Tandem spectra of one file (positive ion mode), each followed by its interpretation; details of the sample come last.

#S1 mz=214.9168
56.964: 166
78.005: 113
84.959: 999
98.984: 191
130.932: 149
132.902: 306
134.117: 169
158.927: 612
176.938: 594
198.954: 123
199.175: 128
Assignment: Reads as inorganic or metal-containing ion. Estimated probability 0.80. Observed at 14.2 min. CE 35.

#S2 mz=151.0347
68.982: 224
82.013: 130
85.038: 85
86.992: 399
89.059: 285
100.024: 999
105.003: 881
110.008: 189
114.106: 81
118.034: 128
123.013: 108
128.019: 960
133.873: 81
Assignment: Likely magnesium adduct ion: MgC5H7N2O2+. Estimated probability 0.79. The spectrum may be mixed. Observed at 14.2 min. CE 35.

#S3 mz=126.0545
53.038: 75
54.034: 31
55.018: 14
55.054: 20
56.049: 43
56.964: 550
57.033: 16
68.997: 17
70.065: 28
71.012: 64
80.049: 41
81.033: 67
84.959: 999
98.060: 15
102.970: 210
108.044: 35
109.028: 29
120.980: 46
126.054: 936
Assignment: Composition C6H8NO2+; not identified further. Some main peaks are unassigned, so the spectrum may be mixed. The spectrum may be mixed. Observed at 14.2 min. CE 35.

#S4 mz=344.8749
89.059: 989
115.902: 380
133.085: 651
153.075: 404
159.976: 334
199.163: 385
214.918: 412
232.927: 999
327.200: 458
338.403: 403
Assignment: Reads as inorganic or metal-containing ion. This scan alone may not settle the call. Estimated probability 0.78. The spectrum may be mixed. Observed at 14.2 min. CE 35.

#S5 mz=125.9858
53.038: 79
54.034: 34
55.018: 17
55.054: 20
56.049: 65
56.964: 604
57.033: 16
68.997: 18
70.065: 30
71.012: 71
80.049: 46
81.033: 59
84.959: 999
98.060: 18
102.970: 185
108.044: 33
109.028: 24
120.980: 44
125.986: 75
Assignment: Likely calcium adduct ion: CaC3H4NO2+. Estimated probability 0.65. Observed at 14.3 min. CE 35.

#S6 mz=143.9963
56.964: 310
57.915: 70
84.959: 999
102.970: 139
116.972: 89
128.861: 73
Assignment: Reads as inorganic or metal-containing ion. This scan alone may not settle the call. Estimated probability 0.78. Observed at 14.3 min. CE 35.

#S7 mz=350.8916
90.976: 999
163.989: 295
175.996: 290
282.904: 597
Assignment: Reads as inorganic or metal-containing ion. Estimated probability 0.65. Observed at 14.3 min. CE 35.

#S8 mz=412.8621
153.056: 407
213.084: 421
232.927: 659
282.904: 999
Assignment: Reads as inorganic or metal-containing ion. This scan alone may not settle the call. Estimated probability 0.78. Observed at 14.3 min. CE 35.

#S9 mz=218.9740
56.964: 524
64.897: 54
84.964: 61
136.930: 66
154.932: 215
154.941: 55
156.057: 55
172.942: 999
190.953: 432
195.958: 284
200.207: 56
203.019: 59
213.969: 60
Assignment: Reads as inorganic or metal-containing ion. Estimated probability 0.80. Observed at 14.3 min. CE 35.

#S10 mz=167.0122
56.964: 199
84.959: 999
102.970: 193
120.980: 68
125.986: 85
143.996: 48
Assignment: Reads as inorganic or metal-containing ion. Estimated probability 0.80. Observed at 14.3 min. CE 35.

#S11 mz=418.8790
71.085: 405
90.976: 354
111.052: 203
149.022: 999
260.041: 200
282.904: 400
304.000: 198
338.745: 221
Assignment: Reads as inorganic or metal-containing ion. This scan alone may not settle the call. Estimated probability 0.78. Observed at 14.3 min. CE 35.

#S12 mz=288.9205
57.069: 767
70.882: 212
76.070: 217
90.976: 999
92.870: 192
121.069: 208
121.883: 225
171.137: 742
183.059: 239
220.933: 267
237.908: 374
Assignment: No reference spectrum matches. Formula: undetermined. The spectrum may be mixed. Observed at 14.3 min. CE 35.

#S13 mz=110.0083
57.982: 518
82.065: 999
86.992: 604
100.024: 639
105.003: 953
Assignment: Likely magnesium adduct ion: MgC3H4NO2+. Estimated probability 0.64. Observed at 14.3 min. CE 35.

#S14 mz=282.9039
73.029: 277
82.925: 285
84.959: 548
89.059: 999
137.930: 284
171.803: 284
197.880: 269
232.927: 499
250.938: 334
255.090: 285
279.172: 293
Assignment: Reads as inorganic or metal-containing ion. Estimated probability 0.65. Observed at 14.3 min. CE 35.

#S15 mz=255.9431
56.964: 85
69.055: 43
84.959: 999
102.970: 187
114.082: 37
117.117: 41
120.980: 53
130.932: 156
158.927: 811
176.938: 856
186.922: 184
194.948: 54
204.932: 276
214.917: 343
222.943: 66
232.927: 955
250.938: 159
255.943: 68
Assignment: Reads as inorganic or metal-containing ion. Estimated probability 0.80. Observed at 14.3 min. CE 35.

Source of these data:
Source: Homo sapiens
Mass spectrometer: Obitrap ID-X Tribrid
Study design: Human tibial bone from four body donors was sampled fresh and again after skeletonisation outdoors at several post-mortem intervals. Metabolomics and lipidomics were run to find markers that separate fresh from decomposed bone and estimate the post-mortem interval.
Clinical group: deceased body donor
Decomposition stage: Fresh
Material: tibial bone
Time: 2-10 days (fresh, pre-placement)
Method: HILIC, positive ESI, metabolomics
Dataset: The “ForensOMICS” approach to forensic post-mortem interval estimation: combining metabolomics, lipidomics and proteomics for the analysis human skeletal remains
